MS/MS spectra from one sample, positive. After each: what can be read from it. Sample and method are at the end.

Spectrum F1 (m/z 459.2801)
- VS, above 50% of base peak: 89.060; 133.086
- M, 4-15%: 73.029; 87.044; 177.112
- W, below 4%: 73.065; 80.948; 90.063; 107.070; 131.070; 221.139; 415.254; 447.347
Tentatively decaethylene glycol, OCCOCCOCCOCCOCCOCCOCCOCCOCCOCCO (C20H42O11, [M+H]+). (p = 0.67). Eluted at 310 s.
Ranked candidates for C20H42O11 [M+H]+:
- 0.67 decaethylene glycol, OCCOCCOCCOCCOCCOCCOCCOCCOCCOCCO
- 0.33 not listed
Assigned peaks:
- 177.112: C8H17O4+
- 89.060: C4H9O2+
- 87.044: C4H7O2+
- 73.029: C3H5O2+

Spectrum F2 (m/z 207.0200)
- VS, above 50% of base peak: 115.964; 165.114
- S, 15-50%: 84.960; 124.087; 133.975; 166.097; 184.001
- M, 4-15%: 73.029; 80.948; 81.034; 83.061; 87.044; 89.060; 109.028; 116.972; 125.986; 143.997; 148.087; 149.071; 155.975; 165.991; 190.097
Small ions: 81.034 C5H5O+. No confident formula. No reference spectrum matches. Eluted at 309 s.

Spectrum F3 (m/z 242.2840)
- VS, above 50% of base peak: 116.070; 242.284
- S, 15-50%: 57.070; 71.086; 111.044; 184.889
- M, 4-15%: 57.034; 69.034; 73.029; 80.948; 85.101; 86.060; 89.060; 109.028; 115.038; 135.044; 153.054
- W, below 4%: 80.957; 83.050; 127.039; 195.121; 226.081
Ion formula C16H36N+; adduct and structure open. Eluted at 304 s.

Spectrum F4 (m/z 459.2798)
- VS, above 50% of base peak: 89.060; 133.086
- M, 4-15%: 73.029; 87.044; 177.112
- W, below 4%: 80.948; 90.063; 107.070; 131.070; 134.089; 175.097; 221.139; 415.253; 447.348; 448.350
Tentatively decaethylene glycol, OCCOCCOCCOCCOCCOCCOCCOCCOCCOCCO (C20H42O11, [M+H]+). (p = 0.67). Eluted at 300 s.
Ranked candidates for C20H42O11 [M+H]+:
- 0.67 decaethylene glycol, OCCOCCOCCOCCOCCOCCOCCOCCOCCOCCO
- 0.33 not listed
Assigned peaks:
- 177.112: C8H17O4+
- 89.060: C4H9O2+
- 87.044: C4H7O2+
- 73.029: C3H5O2+

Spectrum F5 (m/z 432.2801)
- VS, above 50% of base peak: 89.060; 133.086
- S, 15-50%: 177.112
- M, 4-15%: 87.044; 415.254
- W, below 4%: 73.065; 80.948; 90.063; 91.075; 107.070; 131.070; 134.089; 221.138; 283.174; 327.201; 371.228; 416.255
[M+NH4]+ of C18H38O10, probably Nonaethylene glycol, OCCOCCOCCOCCOCCOCCOCCOCCOCCO. (p = 0.88). Eluted at 315 s.
Ranked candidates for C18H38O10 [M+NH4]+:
- 0.88 Nonaethylene glycol, OCCOCCOCCOCCOCCOCCOCCOCCOCCO
- 0.12 not listed
Assigned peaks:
- 415.254: C18H39O10+ loss of NH3
- 177.112: C8H17O4+ (*CCOCCOCCOCCO)
- 89.060: C4H9O2+ (*CCOCCO)
- 87.044: C4H7O2+

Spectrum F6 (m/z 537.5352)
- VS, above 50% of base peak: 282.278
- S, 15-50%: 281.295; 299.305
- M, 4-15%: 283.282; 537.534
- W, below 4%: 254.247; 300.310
Tentatively N-[2-(hexadecanoylamino)ethyl]hexadecanamide, CCCCCCCCCCCCCCCC(=O)NCCNC(=O)CCCCCCCCCCCCCCC or a related isomer (C34H68N2O2, [M+H]+). (p = 0.68). Eluted at 302 s.
Ranked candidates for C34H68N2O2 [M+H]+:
- 0.68 N-[2-(hexadecanoylamino)ethyl]hexadecanamide, CCCCCCCCCCCCCCCC(=O)NCCNC(=O)CCCCCCCCCCCCCCC
- 0.32 not listed
Assigned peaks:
- 537.534: precursor
- 299.305: C18H39N2O+
- 282.278: C18H36NO+
- 281.295: C18H37N2+

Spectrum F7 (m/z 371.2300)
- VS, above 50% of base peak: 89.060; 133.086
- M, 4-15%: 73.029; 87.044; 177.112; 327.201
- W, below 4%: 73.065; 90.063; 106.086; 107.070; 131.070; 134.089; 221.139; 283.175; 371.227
[M+H]+ of C16H34O9, probably Octaethylene glycol, OCCOCCOCCOCCOCCOCCOCCOCCO. Class: Organooxygen compounds. (p = 0.73). Eluted at 302 s.
Ranked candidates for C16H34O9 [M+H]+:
- 0.73 Octaethylene glycol, OCCOCCOCCOCCOCCOCCOCCOCCO
- 0.27 not listed
Assigned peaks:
- 371.227: precursor
- 327.201: C14H31O8+ loss of C2H4O
- 177.112: C8H17O4+ (*CCOCCOCCOCCO)
- 89.060: C4H9O2+ (*CCOCCO)
- 87.044: C4H7O2+
- 73.029: C3H5O2+

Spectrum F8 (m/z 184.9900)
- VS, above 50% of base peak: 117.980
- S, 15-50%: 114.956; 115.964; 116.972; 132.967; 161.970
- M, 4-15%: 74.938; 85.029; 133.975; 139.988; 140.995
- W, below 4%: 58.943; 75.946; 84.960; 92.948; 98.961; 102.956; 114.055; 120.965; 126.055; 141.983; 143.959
Likely inorganic or metal-containing ion. (p = 0.80). Eluted at 312 s.

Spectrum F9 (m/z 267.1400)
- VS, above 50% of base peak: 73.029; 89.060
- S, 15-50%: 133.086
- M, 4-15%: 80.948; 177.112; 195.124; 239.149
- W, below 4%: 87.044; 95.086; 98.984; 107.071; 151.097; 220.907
Small ions: 89.060 C4H9O2+, 73.029 C3H5O2+. No confident formula. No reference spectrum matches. Eluted at 311 s.

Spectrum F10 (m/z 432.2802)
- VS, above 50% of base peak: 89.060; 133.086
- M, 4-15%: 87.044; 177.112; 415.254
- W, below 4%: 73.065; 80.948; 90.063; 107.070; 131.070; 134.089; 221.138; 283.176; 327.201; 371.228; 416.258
[M+NH4]+ of C18H38O10, probably Nonaethylene glycol, OCCOCCOCCOCCOCCOCCOCCOCCOCCO. Class: Organooxygen compounds. (p = 0.88). Eluted at 304 s.
Ranked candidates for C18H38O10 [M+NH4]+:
- 0.88 Nonaethylene glycol, OCCOCCOCCOCCOCCOCCOCCOCCOCCO
- 0.12 not listed
Assigned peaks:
- 415.254: C18H39O10+ loss of NH3
- 177.112: C8H17O4+ (*CCOCCOCCOCCO)
- 89.060: C4H9O2+ (*CCOCCO)
- 87.044: C4H7O2+

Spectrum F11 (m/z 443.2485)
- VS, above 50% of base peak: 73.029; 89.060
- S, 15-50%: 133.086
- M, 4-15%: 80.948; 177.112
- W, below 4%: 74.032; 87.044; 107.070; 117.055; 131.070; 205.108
Ion C19H39O11+, likely [M+H]+ of C19H38O11; structure open. (p = 0.76). Eluted at 316 s.
Ranked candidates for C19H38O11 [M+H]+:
- 0.17 O=COCCOCCOCCOCCOCCOCCOCCOCCOCCO (in silico)
- 0.05 O=C(O)CCOCCOCCOCCOCCOCCOCCOCCOCCO
- 0.78 not listed
Assigned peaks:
- 177.112: C8H17O4+
- 89.060: C4H9O2+
- 73.029: C3H5O2+

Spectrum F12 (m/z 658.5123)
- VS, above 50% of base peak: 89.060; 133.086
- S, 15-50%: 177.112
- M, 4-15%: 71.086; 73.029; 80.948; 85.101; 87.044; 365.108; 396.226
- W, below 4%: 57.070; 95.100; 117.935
Ion C33H72NO11+, likely [M+NH4]+ of C33H68O11; structure open. This scan alone may not settle the call. (p = 0.82). Eluted at 304 s.
Ranked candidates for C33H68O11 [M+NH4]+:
- 0.30 C13-Alcohol-10-ethoxylate, CCCCCCCCCCCCCOCCOCCOCCOCCOCCOCCOCCOCCOCCOCCO
- 0.03 CC(C)CCCCCCCCCCOCCOCCOCCOCCOCCOCCOCCOCCOCCOCCO
- 0.67 not listed
Assigned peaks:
- 177.112: C8H17O4+
- 89.060: C4H9O2+
- 87.044: C4H7O2+
- 85.101: C6H13+
- 73.029: C3H5O2+
- 71.086: C5H11+

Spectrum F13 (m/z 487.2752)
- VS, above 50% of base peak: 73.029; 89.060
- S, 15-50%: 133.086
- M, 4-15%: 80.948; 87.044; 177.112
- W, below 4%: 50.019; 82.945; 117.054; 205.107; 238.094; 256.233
Ion formula probably C21H43O12+. (p = 0.54). Eluted at 320 s.
Ranked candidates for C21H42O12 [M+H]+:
- 0.14 O=COCCOCCOCCOCCOCCOCCOCCOCCOCCOCCO (in silico)
- 0.86 not listed
Assigned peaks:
- 177.112: C8H17O4+
- 89.060: C4H9O2+
- 87.044: C4H7O2+
- 73.029: C3H5O2+

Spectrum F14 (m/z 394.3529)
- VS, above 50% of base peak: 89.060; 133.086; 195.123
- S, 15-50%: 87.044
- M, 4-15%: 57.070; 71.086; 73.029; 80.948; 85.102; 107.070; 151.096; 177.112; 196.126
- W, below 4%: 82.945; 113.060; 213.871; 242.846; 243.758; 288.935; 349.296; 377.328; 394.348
Ion formula probably C21H48NO5+. (p = 0.66). Eluted at 310 s.
Ranked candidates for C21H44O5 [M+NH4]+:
- 0.26 2-[2-[2-(2-tridecoxyethoxy)ethoxy]ethoxy]ethanol, CCCCCCCCCCCCCOCCOCCOCCOCCO
- 0.74 not listed
Assigned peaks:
- 195.123: C8H19O5+
- 151.096: C6H15O4+
- 107.070: C4H11O3+
- 87.044: C4H7O2+
- 85.102: C6H13+
- 73.029: C3H5O2+
- 71.086: C5H11+
- 57.070: C4H9+

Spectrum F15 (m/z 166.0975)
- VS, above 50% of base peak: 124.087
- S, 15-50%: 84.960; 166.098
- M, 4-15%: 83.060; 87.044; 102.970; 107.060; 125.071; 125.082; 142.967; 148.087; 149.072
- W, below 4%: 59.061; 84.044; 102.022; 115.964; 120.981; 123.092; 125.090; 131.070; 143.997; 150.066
Ion C8H12N3O+, likely [M+H]+ of C8H11N3O; structure open. (p = 0.87). Eluted at 307 s.
Ranked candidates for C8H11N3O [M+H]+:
- 0.08 N-(2,4-diaminophenyl)acetamide, CC(=O)Nc1ccc(N)cc1N
- 0.05 CC(=O)Nc1cnc(C)nc1C (in silico)
- 0.03 N-(2,5-dimethylpyrimidin-4-yl)acetamide, CC(=O)Nc1nc(C)ncc1C (in silico)
- 0.84 not listed
Assigned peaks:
- 166.098: precursor
- 149.072: C8H9N2O+ loss of NH3
- 148.087: C8H10N3+ loss of H2O
- 125.071: C6H9N2O+ loss of C2H3N
- 124.087: C6H10N3+ loss of C2H2O
- 107.060: C6H7N2+ loss of C2H5NO
- 83.060: C4H7N2+ loss of C4H5NO

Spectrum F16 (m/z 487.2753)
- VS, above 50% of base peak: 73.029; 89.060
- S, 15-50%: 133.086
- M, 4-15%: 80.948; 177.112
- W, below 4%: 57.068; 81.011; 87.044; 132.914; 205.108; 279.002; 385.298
Ion formula probably C21H43O12+. (p = 0.54). Eluted at 303 s.
Ranked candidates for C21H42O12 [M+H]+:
- 0.14 O=COCCOCCOCCOCCOCCOCCOCCOCCOCCOCCO (in silico)
- 0.86 not listed
Assigned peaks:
- 177.112: C8H17O4+
- 89.060: C4H9O2+
- 73.029: C3H5O2+

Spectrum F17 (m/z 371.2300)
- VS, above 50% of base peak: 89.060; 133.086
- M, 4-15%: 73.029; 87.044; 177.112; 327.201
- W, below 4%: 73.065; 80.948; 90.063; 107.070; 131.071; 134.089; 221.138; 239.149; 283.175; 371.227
[M+H]+ of C16H34O9; probably Octaethylene glycol, OCCOCCOCCOCCOCCOCCOCCOCCO or a near isomer. (p = 0.77). Eluted at 313 s.
Ranked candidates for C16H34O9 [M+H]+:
- 0.46 Octaethylene glycol, OCCOCCOCCOCCOCCOCCOCCOCCO
- 0.54 not listed
Assigned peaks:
- 371.227: precursor
- 327.201: C14H31O8+ loss of C2H4O
- 177.112: C8H17O4+
- 89.060: C4H9O2+
- 87.044: C4H7O2+
- 73.029: C3H5O2+

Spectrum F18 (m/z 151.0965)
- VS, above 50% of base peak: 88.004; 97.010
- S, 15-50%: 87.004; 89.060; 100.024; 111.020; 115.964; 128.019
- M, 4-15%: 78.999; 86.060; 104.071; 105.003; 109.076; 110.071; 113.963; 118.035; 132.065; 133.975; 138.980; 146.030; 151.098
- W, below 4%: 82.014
Ion formula C6H15O4+; adduct and structure open. Much of the strong signal is not assigned to this ion. Eluted at 320 s.

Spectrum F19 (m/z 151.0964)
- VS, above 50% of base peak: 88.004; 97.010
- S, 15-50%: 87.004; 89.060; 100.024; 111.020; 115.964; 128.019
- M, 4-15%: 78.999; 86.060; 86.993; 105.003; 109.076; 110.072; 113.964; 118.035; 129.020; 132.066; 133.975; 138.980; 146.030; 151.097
Ion formula C6H15O4+; adduct and structure open. Much of the strong signal is not assigned to this ion. Eluted at 308 s.

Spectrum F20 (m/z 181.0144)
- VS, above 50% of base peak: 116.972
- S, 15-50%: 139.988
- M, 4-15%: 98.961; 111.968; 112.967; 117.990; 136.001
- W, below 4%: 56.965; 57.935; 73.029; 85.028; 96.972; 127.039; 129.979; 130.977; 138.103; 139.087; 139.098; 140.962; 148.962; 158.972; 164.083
Likely inorganic or metal-containing ion. (p = 0.80). Eluted at 305 s.

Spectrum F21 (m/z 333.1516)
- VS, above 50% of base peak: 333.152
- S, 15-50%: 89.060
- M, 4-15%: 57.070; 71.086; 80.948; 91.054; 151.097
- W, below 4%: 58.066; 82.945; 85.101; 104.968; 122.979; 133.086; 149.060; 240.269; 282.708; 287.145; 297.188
Ion C13H26NaO8+, likely [M+Na]+ of C13H26O8; structure open. Another ion of the same compound would help confirm this. (p = 0.71). Eluted at 314 s.
Assigned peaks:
- 333.152: precursor
- 151.097: C6H15O4+
- 149.060: C9H9O2+
- 91.054: C7H7+
- 89.060: C4H9O2+
- 85.101: C6H13+
- 71.086: C5H11+
- 57.070: C4H9+

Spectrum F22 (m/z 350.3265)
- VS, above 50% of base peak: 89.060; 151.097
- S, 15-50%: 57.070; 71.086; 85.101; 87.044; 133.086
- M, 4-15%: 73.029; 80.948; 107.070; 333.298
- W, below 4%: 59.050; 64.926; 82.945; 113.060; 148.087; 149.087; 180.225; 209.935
Tentatively 2-[2-(2-tridecoxyethoxy)ethoxy]ethanol, CCCCCCCCCCCCCOCCOCCOCCO or a related isomer (C19H40O4, [M+NH4]+). Class: Organooxygen compounds. (p = 0.57). Eluted at 313 s.
Ranked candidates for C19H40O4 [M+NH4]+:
- 0.57 2-[2-(2-tridecoxyethoxy)ethoxy]ethanol, CCCCCCCCCCCCCOCCOCCOCCO
- 0.07 2-[2-[2-(11-methyldodecoxy)ethoxy]ethoxy]ethanol, CC(C)CCCCCCCCCCOCCOCCOCCO
- 0.36 not listed
Assigned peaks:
- 151.097: C6H15O4+
- 107.070: C4H11O3+
- 87.044: C4H7O2+
- 85.101: C6H13+
- 73.029: C3H5O2+
- 71.086: C5H11+
- 57.070: C4H9+

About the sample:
Source given for the study: environmental samples
Instrument: Q Exactive
Preparation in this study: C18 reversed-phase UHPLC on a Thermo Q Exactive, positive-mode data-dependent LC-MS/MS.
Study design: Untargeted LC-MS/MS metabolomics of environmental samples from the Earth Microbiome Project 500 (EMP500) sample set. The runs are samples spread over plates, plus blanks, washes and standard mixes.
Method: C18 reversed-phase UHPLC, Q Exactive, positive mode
Project: EMP 500 Metabolomics
